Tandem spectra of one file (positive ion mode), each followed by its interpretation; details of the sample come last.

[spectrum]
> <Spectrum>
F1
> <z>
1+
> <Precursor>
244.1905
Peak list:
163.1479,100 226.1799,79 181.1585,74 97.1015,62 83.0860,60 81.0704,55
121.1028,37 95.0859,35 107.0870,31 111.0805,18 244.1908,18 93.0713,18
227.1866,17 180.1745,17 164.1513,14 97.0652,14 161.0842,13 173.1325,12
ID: Ion C13H26NO3+, likely [M+H]+ of C13H25NO3; structure open. Likely class: Fatty Acyls. Retention 5.8 min.
Peak formulas, by exact mass: 244.1908 = C13H26NO3+ precursor | 226.1799 = C13H24NO2+ (H2O lost) | 181.1585 = C12H21O+ (CH5NO2 lost) | 180.1745 = C12H22N+ (CH2O2 + H2O lost) | 173.1325 = C13H17+ (H9NO3 lost) | 163.1479 = C12H19+ (CH7NO3 lost) | 111.0805 = C7H11O+ | 97.1015 = C7H13+ | 97.0652 = C6H9O+ | 95.0859 = C7H11+ | 83.0860 = C6H11+ | 81.0704 = C6H9+
Candidates for C13H25NO3 [M+H]+, with the chance of each: 14% 13-amino-13-oxotridecanoic acid, NC(=O)CCCCCCCCCCCC(=O)O (in silico) | 86% other

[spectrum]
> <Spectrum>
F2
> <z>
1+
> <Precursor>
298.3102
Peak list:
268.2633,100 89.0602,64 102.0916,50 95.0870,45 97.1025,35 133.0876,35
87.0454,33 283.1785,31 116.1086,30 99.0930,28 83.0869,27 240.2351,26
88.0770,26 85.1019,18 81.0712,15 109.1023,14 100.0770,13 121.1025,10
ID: Small ions: 102.0916 C5H12NO+, 89.0602 C4H9O2+, 85.1019 C6H13+. No confident formula. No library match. Retention 6.0 min.

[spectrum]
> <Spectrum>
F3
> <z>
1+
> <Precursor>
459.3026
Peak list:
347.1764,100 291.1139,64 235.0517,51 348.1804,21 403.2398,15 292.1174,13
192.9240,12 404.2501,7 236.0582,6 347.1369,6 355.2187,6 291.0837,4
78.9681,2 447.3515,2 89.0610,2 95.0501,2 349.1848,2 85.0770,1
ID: Ion formula probably C28H44O3P+. Another ion of the same compound would help confirm this. Retention 6.1 min.

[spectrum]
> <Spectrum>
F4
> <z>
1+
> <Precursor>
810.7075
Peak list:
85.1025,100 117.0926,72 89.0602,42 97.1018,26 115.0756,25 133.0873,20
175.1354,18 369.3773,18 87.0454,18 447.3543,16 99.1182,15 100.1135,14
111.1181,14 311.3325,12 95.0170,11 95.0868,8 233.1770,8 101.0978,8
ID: Small ions: 97.1018 C7H13+, 89.0602 C4H9O2+. No confident formula. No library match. Retention 6.1 min.

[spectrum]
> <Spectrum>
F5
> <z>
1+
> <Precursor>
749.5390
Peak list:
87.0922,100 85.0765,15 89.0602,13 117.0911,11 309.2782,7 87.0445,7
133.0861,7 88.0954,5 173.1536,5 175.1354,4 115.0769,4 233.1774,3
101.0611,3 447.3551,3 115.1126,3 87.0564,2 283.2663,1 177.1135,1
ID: Ion formula probably C38H78NaO12+. Another ion of the same compound would help confirm this. Some main peaks are unassigned, so the spectrum may be mixed. Retention 6.1 min.

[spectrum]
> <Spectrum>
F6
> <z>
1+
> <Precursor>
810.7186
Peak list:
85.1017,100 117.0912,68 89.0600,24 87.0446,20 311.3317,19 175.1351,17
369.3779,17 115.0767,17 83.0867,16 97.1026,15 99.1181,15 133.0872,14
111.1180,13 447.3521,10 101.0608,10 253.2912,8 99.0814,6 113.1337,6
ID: Small ions: 111.1180 C8H15+, 101.0608 C5H9O2+, 99.0814 C6H11O+, 89.0600 C4H9O2+, 87.0446 C4H7O2+, 85.1017 C6H13+. No confident formula. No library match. Retention 6.3 min.

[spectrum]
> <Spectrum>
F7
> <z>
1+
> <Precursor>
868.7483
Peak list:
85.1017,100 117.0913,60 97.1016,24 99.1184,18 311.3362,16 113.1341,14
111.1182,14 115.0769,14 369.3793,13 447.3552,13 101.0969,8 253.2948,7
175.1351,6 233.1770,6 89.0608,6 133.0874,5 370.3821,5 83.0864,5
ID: Ion C48H102NO11+, likely [M+NH4]+ of C48H98O11; structure open. Retention 7.2 min.
Peak formulas, by exact mass: 117.0913 = C6H13O2+ | 111.1182 = C8H15+ | 101.0969 = C6H13O+ | 97.1016 = C7H13+ | 85.1017 = C6H13+ | 83.0864 = C6H11+
Candidates for C48H98O11 [M+NH4]+, with the chance of each: 18% CCCCCCCCCCCCCCCCCCOCC(C)OCC(C)OCC(C)OCC(C)OCC(C)OCC(C)OCC(C)OCC(C)OCC(C)OCC(C)O (in silico) | 82% other

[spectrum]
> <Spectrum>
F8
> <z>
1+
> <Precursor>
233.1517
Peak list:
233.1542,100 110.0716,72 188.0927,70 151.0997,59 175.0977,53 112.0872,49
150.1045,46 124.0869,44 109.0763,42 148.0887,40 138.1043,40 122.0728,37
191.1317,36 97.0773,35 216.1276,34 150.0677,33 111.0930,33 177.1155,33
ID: Small ions: 124.0869 C6H10N3+, 112.0872 C5H10N3+, 110.0716 C5H8N3+. No confident formula. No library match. Retention 7.4 min.

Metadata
Source given for the study: environmental samples
MS platform: Q Exactive
Run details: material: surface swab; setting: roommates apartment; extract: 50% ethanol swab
Title: MS Human Habitat Group 4
Keywords: Room, floor, furniture, environment
Repository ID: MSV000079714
